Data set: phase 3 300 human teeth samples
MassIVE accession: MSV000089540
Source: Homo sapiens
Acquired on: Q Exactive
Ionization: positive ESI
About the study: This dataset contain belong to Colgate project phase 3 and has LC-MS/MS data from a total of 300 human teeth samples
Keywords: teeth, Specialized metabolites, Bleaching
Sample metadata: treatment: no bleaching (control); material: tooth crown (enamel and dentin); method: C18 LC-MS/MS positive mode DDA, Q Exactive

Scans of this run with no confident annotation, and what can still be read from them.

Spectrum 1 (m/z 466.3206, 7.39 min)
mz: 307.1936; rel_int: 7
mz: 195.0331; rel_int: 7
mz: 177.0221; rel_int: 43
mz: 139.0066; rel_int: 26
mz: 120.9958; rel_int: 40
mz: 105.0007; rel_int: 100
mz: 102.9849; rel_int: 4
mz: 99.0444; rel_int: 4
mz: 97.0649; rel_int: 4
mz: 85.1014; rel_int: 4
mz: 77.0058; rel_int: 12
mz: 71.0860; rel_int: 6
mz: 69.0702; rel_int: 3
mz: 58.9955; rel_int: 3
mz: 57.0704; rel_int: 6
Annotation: Small ions: 71.0860 C5H11+, 57.0704 C4H9+. Tentative formulas, best first: C23H48NO6S+, score 0.49. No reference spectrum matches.

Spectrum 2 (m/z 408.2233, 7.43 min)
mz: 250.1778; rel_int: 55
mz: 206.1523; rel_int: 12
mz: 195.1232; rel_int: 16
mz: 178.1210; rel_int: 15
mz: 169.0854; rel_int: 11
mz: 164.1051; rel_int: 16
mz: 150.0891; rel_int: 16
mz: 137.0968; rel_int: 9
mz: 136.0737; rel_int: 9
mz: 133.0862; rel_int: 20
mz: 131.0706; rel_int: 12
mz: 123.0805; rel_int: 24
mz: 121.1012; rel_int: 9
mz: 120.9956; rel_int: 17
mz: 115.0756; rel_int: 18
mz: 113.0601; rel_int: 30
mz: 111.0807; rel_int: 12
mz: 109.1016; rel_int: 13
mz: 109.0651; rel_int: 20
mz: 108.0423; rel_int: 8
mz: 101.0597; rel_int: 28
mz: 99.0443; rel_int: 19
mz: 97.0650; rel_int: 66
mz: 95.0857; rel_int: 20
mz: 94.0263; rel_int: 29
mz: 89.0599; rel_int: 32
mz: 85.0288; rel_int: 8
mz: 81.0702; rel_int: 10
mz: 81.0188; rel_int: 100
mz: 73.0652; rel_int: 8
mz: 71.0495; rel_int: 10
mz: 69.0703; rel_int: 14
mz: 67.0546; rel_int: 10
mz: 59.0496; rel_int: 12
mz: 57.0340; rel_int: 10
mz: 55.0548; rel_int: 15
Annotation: Tentative formulas, best first: C18H34NO9+, score 0.85. If right, neutral C18H30O9, [M+NH4]+. If C18H34NO9+: peaks explained: 195.1232 C8H19O5+, 169.0854 C9H13O3+, 137.0968 C9H13O+, 133.0862 C6H13O3+, 131.0706 C6H11O3+, 123.0805 C8H11O+, 121.1012 C9H13+, 115.0756 C6H11O2+, 113.0601 C6H9O2+, 111.0807 C7H11O+, 109.1016 C8H13+, 109.0651 C7H9O+, 101.0597 C5H9O2+, 99.0443 C5H7O2+, 97.0650 C6H9O+, 95.0857 C7H11+, 89.0599 C4H9O2+, 85.0288 C4H5O2+, 81.0702 C6H9+, 81.0188 CH5O4+, 73.0652 C4H9O+, 71.0495 C4H7O+, 69.0703 C5H9+, 67.0546 C5H7+, 59.0496 C3H7O+, 57.0340 C3H5O+, 55.0548 C4H7+. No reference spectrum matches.

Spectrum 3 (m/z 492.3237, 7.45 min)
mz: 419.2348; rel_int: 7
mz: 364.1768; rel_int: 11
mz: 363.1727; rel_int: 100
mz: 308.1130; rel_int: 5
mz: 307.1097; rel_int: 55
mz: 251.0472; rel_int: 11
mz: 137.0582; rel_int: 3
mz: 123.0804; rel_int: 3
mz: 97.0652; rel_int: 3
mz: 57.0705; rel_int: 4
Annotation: Tentatively bis(2,4-ditert-butylphenyl) hydrogen phosphate, CC(C)(C)c1ccc(OP(=O)(O)Oc2ccc(C(C)(C)C)cc2C(C)(C)C)c(C(C)(C)C)c1 (C28H43O4P, [M+NH4]+). Class: Organic phosphoric acids and derivatives.
Structure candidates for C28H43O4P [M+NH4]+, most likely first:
  62% bis(2,4-ditert-butylphenyl) hydrogen phosphate, CC(C)(C)c1ccc(OP(=O)(O)Oc2ccc(C(C)(C)C)cc2C(C)(C)C)c(C(C)(C)C)c1
  4% bis(2,6-ditert-butylphenyl) hydrogen phosphate, CC(C)(C)c1cccc(C(C)(C)C)c1OP(=O)(O)Oc1c(C(C)(C)C)cccc1C(C)(C)C
  3% bis(3,5-ditert-butylphenyl) hydrogen phosphate, CC(C)(C)c1cc(OP(=O)(O)Oc2cc(C(C)(C)C)cc(C(C)(C)C)c2)cc(C(C)(C)C)c1
  31% not listed
Fragment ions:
  419.2348 C24H36O4P+ loss of C4H11N
  363.1727 C20H28O4P+ loss of C8H19N
  307.1097 C16H20O4P+ loss of C12H27N
  251.0472 C12H12O4P+

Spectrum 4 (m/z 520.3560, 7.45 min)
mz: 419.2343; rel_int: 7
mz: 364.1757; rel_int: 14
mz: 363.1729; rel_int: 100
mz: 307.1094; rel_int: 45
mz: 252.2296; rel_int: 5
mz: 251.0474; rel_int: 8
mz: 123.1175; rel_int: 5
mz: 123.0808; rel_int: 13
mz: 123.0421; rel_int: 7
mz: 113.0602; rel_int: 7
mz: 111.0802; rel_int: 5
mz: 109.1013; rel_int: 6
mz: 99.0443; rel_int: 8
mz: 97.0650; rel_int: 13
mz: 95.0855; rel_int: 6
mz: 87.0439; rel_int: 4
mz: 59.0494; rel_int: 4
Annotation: Small ions: 123.0808 C8H11O+, 113.0602 C6H9O2+, 109.1013 C8H13+, 99.0443 C5H7O2+, 97.0650 C6H9O+, 95.0855 C7H11+. Tentative formulas, best first: C30H51NO4P+, score 0.25. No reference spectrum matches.

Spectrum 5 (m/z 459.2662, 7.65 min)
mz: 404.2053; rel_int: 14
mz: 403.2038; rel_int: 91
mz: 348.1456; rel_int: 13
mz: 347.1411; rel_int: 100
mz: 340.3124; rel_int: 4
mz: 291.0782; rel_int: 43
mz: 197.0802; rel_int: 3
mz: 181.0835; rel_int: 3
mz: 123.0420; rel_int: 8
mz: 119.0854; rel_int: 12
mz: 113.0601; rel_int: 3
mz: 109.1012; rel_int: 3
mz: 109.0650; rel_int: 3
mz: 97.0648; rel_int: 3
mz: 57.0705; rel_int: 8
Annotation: Mass differences fit C4H8 to 403.2038. Small ions: 119.0854 C9H11+, 57.0705 C4H9+. Tentative formulas, best first: C27H40O4P+, score 0.27. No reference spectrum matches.

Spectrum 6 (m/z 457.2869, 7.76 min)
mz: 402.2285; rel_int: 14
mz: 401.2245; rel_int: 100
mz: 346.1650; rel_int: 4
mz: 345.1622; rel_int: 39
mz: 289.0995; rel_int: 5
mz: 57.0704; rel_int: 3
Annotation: Ion formula probably C28H42O3P+.
Structure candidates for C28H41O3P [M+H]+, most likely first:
  27% CC(C)(C)c1cc(C(C)(C)C)c2op(O)oc3c(C(C)(C)C)cc(C(C)(C)C)cc3c2c1
  73% not listed
Fragment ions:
  401.2245 C24H34O3P+ loss of C4H8
  345.1622 C20H26O3P+ loss of C8H16
  289.0995 C16H18O3P+ loss of C12H24

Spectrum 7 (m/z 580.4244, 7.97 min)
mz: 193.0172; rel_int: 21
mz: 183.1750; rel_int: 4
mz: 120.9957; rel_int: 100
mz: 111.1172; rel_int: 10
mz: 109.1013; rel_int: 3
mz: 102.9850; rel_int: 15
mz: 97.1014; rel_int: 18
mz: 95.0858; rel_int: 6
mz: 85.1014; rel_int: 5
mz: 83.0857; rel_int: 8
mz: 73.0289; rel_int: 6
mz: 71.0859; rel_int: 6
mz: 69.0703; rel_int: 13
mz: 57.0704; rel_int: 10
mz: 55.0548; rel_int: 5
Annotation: Small ions: 111.1172 C8H15+, 97.1014 C7H13+, 95.0858 C7H11+, 85.1014 C6H13+, 83.0857 C6H11+, 73.0289 C3H5O2+, 71.0859 C5H11+, 69.0703 C5H9+, 57.0704 C4H9+. Tentative formulas, best first: C30H62NO7S+, score 0.27. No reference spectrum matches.

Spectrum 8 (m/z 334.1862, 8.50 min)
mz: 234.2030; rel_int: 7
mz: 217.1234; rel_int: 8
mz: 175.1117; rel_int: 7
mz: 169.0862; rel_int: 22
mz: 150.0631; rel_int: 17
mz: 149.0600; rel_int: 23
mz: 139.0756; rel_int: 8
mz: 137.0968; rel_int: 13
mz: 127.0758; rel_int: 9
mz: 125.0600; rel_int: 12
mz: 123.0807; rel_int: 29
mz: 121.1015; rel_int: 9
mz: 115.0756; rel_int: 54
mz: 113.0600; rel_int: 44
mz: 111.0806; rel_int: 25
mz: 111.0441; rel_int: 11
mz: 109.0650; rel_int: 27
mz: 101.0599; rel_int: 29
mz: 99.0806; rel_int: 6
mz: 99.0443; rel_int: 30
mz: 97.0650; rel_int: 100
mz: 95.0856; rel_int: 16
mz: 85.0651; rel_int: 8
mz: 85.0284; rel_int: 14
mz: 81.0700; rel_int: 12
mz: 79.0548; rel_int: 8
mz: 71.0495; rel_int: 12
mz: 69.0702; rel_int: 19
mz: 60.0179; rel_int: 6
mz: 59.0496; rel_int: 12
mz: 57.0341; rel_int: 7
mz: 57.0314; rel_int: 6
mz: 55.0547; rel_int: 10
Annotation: Ion C15H28NO7+, likely [M+NH4]+ of C15H24O7; structure open.
Structure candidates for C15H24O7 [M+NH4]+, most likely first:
  11% CC1(C)OCC(C2OC(C)(C)OC2C2OC(C)(C)OC2=O)O1
  89% not listed
Fragment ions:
  217.1234 C14H17O2+ loss of CH11NO5
  175.1117 C12H15O+ loss of C3H13NO6
  169.0862 C9H13O3+ loss of C6H15NO4
  149.0600 C9H9O2+ loss of C6H19NO5
  139.0756 C8H11O2+ loss of C7H17NO5
  137.0968 C9H13O+ loss of C6H15NO6
  127.0758 C7H11O2+
  125.0600 C7H9O2+
  123.0807 C8H11O+
  121.1015 C9H13+
  115.0756 C6H11O2+
  113.0600 C6H9O2+
  111.0806 C7H11O+
  111.0441 C6H7O2+
  109.0650 C7H9O+
  101.0599 C5H9O2+
  99.0806 C6H11O+
  99.0443 C5H7O2+
  97.0650 C6H9O+
  95.0856 C7H11+
  85.0651 C5H9O+
  85.0284 C4H5O2+
  81.0700 C6H9+
  79.0548 C6H7+
  71.0495 C4H7O+
  69.0702 C5H9+
  59.0496 C3H7O+
  57.0341 C3H5O+
  55.0547 C4H7+

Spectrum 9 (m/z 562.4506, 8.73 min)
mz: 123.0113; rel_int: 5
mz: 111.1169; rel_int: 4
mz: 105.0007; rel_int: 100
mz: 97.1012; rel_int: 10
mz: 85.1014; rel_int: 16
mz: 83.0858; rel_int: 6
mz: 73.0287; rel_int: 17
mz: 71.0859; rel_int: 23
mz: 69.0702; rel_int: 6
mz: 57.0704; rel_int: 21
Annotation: Ion C31H64NO5S+, likely [M+NH4]+ of C31H60O5S; structure open.
Fragment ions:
  123.0113 C3H7O3S+
  111.1169 C8H15+
  105.0007 C3H5O2S+
  97.1012 C7H13+
  85.1014 C6H13+
  83.0858 C6H11+
  73.0287 C3H5O2+
  71.0859 C5H11+
  69.0702 C5H9+
  57.0704 C4H9+

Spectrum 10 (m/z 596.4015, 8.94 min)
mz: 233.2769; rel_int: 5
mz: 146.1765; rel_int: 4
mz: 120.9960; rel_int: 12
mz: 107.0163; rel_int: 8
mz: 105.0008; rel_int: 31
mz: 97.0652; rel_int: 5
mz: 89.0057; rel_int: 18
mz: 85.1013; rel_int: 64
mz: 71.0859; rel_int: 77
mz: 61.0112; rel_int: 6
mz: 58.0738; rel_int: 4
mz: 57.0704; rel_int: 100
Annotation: Small ions: 85.1013 C6H13+, 71.0859 C5H11+, 57.0704 C4H9+. No confident formula. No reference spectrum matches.

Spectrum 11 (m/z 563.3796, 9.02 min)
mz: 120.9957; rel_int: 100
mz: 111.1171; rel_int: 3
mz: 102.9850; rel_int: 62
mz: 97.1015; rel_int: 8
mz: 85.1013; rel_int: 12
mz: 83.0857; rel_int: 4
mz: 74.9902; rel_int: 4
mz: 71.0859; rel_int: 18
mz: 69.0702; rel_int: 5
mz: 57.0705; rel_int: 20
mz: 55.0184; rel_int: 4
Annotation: Small ions: 97.1015 C7H13+, 85.1013 C6H13+, 71.0859 C5H11+, 57.0705 C4H9+. No confident formula. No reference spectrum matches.

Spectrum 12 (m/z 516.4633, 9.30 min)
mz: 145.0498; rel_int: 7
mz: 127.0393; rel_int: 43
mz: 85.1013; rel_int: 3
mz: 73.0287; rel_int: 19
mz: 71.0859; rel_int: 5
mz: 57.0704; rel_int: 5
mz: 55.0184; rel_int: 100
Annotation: Small ions: 145.0498 C6H9O4+, 127.0393 C6H7O3+, 73.0287 C3H5O2+, 71.0859 C5H11+, 55.0184 C3H3O+. No confident formula. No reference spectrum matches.

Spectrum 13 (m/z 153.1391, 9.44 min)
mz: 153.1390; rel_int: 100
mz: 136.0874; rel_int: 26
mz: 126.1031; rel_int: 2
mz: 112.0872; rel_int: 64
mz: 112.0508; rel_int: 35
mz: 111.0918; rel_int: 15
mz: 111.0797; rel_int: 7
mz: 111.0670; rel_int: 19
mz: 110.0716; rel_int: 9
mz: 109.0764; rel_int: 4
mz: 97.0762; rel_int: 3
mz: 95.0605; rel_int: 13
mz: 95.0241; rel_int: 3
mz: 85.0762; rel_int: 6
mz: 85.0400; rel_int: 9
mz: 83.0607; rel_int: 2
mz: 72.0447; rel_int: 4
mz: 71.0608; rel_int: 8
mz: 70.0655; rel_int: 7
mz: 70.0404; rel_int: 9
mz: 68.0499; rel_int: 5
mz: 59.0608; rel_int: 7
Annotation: Ion formula probably C9H17N2+. This spectrum alone may not be enough to confirm it.

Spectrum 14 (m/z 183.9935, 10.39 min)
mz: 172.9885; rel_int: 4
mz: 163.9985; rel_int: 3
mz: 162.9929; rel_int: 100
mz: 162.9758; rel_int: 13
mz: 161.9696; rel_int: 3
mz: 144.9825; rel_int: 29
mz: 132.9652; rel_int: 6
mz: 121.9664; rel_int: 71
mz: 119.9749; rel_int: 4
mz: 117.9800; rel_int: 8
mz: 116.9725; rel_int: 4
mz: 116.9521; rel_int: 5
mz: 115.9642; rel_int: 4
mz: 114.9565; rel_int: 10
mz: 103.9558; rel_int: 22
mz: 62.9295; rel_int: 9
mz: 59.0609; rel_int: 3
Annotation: Reads as inorganic or metal-containing ion.

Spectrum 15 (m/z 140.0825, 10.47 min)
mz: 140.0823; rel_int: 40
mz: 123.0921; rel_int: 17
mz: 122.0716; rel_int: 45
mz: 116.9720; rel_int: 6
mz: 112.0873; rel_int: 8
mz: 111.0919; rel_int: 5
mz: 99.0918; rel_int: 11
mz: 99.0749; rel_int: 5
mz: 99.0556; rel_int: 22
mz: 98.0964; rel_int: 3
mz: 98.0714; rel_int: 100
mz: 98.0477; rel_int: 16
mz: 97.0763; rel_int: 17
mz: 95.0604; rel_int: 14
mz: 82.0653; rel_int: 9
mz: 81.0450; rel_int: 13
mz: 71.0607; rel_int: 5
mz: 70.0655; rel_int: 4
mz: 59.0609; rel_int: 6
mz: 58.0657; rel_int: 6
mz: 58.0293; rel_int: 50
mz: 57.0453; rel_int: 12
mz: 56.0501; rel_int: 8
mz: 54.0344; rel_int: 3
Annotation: Ion C6H10N3O+, likely [M+H]+ of C6H9N3O; structure open.
Fragment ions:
  140.0823 C6H10N3O+ (precursor)
  122.0716 C6H8N3+ loss of H2O
  112.0873 C5H10N3+ loss of CO
  99.0556 C4H7N2O+ loss of C2H3N
  98.0714 C4H8N3+ loss of C2H2O
  97.0763 C5H9N2+ loss of HNCO
  95.0604 C5H7N2+ loss of CH3NO
  82.0653 C5H8N+ loss of CH2N2O
  81.0450 C4H5N2+ loss of C2H5NO
  71.0607 C3H7N2+ loss of C3H3NO
  70.0655 C4H8N+ loss of C2H2N2O
  59.0609 C2H7N2+ loss of C4H3NO
  58.0657 C3H8N+ loss of C3H2N2O
  58.0293 C2H4NO+ loss of C4H6N2
  57.0453 C2H5N2+ loss of C4H5NO
  56.0501 C3H6N+ loss of C3H4N2O
